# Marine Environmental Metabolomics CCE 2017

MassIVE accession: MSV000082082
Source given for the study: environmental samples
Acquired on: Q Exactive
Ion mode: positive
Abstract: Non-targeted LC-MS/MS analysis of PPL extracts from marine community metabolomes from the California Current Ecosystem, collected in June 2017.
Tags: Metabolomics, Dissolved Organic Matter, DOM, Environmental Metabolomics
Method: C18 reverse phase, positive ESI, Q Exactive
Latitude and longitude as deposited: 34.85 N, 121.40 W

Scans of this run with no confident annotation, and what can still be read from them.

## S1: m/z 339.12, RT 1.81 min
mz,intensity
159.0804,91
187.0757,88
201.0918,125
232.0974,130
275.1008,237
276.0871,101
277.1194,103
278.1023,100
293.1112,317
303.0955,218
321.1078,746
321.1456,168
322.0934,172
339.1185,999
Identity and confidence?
Formula: undetermined. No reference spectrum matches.

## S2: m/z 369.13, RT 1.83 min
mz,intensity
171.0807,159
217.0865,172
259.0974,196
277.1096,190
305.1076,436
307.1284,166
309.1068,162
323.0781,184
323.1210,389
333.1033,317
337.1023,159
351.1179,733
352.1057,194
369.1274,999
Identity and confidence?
Formula: undetermined. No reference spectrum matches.

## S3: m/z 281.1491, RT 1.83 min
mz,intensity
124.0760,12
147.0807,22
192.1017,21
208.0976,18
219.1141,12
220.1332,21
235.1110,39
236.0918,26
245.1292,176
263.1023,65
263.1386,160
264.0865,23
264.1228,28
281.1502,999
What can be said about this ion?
By mass alone: 124.0760 C7H10NO+. Formula: undetermined. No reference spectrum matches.

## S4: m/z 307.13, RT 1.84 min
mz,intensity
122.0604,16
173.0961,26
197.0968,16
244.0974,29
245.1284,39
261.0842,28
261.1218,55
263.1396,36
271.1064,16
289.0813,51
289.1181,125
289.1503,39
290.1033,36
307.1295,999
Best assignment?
By mass alone: 122.0604 C7H8NO+. Formula: undetermined. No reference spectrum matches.

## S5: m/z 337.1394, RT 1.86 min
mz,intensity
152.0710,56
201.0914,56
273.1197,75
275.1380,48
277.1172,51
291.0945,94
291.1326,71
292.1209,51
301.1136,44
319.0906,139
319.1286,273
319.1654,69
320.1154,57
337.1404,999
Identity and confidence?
By mass alone: 152.0710 C8H10NO2+. Formula: undetermined. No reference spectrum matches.

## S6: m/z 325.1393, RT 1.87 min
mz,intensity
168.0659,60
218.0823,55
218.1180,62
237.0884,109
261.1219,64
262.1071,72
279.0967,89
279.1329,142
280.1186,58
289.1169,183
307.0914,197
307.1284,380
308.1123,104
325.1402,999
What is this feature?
By mass alone: 168.0659 C8H10NO3+. Formula: undetermined. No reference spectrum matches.

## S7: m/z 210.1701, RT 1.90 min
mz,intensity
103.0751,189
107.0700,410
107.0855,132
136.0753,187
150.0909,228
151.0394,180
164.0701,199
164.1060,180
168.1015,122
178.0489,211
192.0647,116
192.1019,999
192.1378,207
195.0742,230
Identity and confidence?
By mass alone: 107.0700 C4H11O3+. Formula: undetermined. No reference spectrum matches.

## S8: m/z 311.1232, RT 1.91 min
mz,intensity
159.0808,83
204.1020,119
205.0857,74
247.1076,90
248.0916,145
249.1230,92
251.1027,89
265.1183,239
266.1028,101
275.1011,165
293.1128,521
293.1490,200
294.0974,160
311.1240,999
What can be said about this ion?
Formula: undetermined. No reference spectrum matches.

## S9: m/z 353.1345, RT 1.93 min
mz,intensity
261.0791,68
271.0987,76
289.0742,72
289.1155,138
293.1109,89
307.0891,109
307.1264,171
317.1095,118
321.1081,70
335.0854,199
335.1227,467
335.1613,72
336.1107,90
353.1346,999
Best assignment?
Formula: undetermined. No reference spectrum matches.

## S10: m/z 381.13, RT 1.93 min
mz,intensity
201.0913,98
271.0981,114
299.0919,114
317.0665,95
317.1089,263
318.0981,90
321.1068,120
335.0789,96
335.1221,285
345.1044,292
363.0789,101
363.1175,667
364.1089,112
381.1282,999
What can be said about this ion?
Formula: undetermined. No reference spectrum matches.

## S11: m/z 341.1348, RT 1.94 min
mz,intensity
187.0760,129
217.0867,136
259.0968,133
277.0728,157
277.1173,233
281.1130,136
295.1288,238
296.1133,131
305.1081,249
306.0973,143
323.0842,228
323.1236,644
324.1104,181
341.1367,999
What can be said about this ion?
Formula: undetermined. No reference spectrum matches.

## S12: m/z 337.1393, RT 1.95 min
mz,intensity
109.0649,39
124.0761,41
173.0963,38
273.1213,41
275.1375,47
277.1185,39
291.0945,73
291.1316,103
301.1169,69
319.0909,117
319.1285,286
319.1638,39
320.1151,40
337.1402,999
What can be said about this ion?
By mass alone: 124.0761 C7H10NO+, 109.0649 C7H9O+. Formula: undetermined. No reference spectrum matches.

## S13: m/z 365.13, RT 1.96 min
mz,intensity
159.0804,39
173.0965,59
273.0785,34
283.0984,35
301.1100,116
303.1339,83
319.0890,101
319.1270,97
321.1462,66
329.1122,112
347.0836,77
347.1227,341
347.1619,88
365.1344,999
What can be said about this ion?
Likely calcium adduct ion: CaC12H27N3O5S+. (p = 0.53)

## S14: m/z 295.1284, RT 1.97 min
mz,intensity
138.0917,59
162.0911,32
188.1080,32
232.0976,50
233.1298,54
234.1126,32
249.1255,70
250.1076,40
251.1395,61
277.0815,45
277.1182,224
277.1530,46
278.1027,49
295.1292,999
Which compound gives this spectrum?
By mass alone: 138.0917 C8H12NO+. Formula: undetermined. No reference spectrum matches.

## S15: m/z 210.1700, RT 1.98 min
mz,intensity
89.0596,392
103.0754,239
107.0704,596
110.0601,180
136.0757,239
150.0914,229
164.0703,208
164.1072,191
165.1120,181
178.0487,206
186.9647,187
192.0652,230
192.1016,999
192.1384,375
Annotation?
By mass alone: 107.0704 C4H11O3+. Formula: undetermined. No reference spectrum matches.

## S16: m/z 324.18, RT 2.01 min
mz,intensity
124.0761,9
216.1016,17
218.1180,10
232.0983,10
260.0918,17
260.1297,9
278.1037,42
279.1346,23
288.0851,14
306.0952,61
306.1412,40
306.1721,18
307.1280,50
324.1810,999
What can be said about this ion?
By mass alone: 124.0761 C7H10NO+. Formula: undetermined. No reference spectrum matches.

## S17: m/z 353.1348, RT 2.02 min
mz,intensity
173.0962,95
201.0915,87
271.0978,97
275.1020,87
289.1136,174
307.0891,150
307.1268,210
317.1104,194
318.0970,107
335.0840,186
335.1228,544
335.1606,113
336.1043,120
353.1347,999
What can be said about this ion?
Formula: undetermined. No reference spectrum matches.

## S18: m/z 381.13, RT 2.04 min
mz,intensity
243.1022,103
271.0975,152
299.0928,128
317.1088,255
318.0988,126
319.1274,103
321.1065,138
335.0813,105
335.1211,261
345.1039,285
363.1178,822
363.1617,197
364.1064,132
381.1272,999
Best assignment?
Formula: undetermined. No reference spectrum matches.

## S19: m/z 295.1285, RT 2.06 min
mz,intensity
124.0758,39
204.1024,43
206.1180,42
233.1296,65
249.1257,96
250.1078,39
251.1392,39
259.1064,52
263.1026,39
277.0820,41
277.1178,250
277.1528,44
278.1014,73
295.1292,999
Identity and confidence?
By mass alone: 124.0758 C7H10NO+. Formula: undetermined. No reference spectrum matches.

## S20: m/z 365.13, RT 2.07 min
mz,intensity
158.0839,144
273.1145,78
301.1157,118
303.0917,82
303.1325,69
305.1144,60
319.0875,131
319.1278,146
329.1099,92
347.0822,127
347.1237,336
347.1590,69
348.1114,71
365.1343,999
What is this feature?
Formula: undetermined. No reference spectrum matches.

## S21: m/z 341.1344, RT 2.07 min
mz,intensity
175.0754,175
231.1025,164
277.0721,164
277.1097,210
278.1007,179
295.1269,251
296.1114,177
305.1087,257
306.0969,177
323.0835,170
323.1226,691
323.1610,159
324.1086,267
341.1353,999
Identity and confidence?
Formula: undetermined. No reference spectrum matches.

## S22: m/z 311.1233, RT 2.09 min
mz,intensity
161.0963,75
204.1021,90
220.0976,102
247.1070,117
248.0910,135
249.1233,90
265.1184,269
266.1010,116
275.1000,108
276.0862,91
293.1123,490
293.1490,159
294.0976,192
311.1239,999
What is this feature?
Formula: undetermined. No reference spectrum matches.

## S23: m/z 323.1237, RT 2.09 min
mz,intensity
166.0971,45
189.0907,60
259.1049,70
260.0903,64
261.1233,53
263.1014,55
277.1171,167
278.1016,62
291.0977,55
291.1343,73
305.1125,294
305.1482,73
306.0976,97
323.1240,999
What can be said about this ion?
By mass alone: 166.0971 C8H12N3O+. Formula: undetermined. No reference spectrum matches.

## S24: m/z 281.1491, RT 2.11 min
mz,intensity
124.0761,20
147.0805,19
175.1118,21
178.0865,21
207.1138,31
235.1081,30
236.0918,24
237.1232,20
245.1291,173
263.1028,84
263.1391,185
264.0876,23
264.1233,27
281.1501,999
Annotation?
By mass alone: 124.0761 C7H10NO+. Formula: undetermined. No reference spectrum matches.

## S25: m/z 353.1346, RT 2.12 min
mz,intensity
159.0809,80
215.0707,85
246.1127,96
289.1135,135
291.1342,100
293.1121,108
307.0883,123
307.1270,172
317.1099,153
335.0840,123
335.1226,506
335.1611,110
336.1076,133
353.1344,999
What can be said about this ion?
Formula: undetermined. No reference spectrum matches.

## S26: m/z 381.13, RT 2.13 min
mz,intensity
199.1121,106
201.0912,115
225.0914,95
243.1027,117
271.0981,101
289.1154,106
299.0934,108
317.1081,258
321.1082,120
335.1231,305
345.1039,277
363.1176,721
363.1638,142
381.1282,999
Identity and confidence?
Formula: undetermined. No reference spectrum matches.

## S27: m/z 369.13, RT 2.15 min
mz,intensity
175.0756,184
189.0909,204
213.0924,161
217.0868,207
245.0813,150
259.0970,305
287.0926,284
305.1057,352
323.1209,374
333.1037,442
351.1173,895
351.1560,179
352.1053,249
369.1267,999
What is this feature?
Formula: undetermined. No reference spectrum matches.

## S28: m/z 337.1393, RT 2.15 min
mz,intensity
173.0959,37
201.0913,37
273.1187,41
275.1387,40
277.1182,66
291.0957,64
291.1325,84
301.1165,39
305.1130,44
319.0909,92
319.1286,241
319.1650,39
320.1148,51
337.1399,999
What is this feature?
Formula: undetermined. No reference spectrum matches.

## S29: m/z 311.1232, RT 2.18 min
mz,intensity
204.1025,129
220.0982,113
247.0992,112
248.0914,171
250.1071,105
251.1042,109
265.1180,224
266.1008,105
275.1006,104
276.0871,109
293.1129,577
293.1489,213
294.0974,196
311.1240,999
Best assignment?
Formula: undetermined. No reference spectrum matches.
